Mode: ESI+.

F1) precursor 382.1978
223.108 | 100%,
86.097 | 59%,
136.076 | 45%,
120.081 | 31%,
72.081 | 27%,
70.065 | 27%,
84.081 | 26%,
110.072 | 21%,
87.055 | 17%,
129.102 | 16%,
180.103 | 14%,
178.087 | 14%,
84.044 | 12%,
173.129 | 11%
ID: Tentatively Ser-Tyr-Leu, CC(C)CC(NC(=O)C(Cc1ccc(O)cc1)NC(=O)C(N)CO)C(=O)O or a related isomer (C18H27N3O6, [M+H]+). Confidence 0.51. Elutes at 2.4 min.
Fragment ions: 223.108 C11H15N2O3+ | 180.103 C10H14NO2+ | 178.087 C10H12NO2+ | 173.129 C8H17N2O2+ | 136.076 C8H10NO+ | 129.102 C6H13N2O+ | 120.081 C8H10N+ | 110.072 C5H8N3+ | 87.055 C3H7N2O+ | 86.097 C5H12N+ | 84.081 C5H10N+ | 84.044 C4H6NO+ | 72.081 C4H10N+ | 70.065 C4H8N+

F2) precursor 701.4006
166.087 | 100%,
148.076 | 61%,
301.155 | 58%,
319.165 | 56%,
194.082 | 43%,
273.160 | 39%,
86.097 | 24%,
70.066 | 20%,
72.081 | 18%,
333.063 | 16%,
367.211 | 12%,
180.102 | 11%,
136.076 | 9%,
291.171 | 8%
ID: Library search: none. No confident formula. Low-mass fragments fit 86.097 C5H12N+, 72.081 C4H10N+, 70.066 C4H8N+. Commonly read as 86.097 (leucine or isoleucine immonium), 70.066 (proline immonium), though other structures fit. Elutes at 3.5 min.

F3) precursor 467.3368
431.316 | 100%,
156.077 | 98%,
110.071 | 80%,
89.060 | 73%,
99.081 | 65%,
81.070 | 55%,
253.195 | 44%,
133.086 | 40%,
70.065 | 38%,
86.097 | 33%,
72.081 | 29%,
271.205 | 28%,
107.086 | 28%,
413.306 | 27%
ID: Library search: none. No confident formula. Mass differences fit 2 H2O to 431.316, 3 H2O to 413.306. Low-mass fragments fit 107.086 C8H11+, 89.060 C4H9O2+, 86.097 C5H12N+, 81.070 C6H9+, 72.081 C4H10N+, 70.065 C4H8N+. Commonly read as 89.060 (polyethylene glycol unit), 86.097 (leucine or isoleucine immonium), 70.065 (proline immonium), though other structures fit. Elutes at 3.5 min.

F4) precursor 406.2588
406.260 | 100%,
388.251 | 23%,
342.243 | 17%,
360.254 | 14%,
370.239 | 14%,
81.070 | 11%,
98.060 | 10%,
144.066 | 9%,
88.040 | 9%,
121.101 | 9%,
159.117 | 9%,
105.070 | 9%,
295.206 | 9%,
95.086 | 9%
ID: Ion formula C23H36NO5+; adduct and structure open. Confidence 0.99. Elutes at 3.7 min.
Fragment ions: 406.260 C23H36NO5+ (precursor) | 370.239 C23H32NO3+ (2 H2O lost) | 360.254 C22H34NO3+ (CH2O2 lost) | 342.243 C22H32NO2+ (CH2O2 + H2O lost) | 295.206 C21H27O+ | 159.117 C12H15+ | 144.066 C6H10NO3+ | 121.101 C9H13+ | 105.070 C8H9+ | 98.060 C5H8NO+ | 95.086 C7H11+ | 88.040 C3H6NO2+ | 81.070 C6H9+

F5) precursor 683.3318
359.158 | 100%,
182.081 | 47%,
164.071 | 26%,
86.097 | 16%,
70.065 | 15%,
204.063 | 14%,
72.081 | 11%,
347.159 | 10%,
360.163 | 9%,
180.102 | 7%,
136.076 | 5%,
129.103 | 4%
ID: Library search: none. No confident formula. Low-mass fragments fit 136.076 C8H10NO+, 86.097 C5H12N+, 72.081 C4H10N+, 70.065 C4H8N+. Commonly read as 86.097 (leucine or isoleucine immonium), though other structures fit. Elutes at 3.1 min.

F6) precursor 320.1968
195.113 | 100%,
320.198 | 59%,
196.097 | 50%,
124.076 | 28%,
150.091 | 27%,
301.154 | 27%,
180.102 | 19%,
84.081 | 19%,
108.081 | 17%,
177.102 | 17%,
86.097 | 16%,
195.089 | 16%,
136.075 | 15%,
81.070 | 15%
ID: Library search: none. Ranked ion formulas (unconfirmed): C17H26N3O3+ (94% of fragment height). If right, neutral C17H25N3O3, [M+H]+. Under C17H26N3O3+: fragments: 196.097 C10H14NO3+, 195.113 C10H15N2O2+, 180.102 C10H14NO2+, 177.102 C10H13N2O+, 150.091 C9H12NO+, 136.075 C8H10NO+, 124.076 C7H10NO+, 108.081 C7H10N+, 86.097 C5H12N+, 84.081 C5H10N+, 81.070 C6H9+. Elutes at 3.0 min.

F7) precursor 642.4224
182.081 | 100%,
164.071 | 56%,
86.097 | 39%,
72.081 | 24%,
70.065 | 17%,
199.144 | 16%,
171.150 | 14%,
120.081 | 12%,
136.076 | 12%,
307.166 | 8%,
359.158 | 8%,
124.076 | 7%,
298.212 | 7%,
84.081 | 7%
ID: C30H56N7O8+; most likely C30H55N7O8 as [M+H]+. No structure assigned. Confidence 0.85. Elutes at 3.1 min.
Fragment ions: 298.212 C15H28N3O3+ | 199.144 C10H19N2O2+ | 182.081 C9H12NO3+ | 171.150 C9H19N2O+ | 164.071 C9H10NO2+ | 136.076 C8H10NO+ | 124.076 C7H10NO+ | 120.081 C8H10N+ | 86.097 C5H12N+ | 84.081 C5H10N+ | 72.081 C4H10N+ | 70.065 C4H8N+

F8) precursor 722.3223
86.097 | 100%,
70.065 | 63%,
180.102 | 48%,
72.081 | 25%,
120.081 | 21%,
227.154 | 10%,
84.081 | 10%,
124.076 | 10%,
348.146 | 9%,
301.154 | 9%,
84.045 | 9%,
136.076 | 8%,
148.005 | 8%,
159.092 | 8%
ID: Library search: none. No confident formula. Low-mass fragments fit 159.092 C10H11N2+, 136.076 C8H10NO+, 120.081 C8H10N+, 86.097 C5H12N+, 84.081 C5H10N+, 84.045 C4H6NO+, 72.081 C4H10N+, 70.065 C4H8N+. Commonly read as 120.081 (phenylalanine immonium), 86.097 (leucine or isoleucine immonium), 70.065 (proline immonium), though other structures fit. Elutes at 3.8 min.
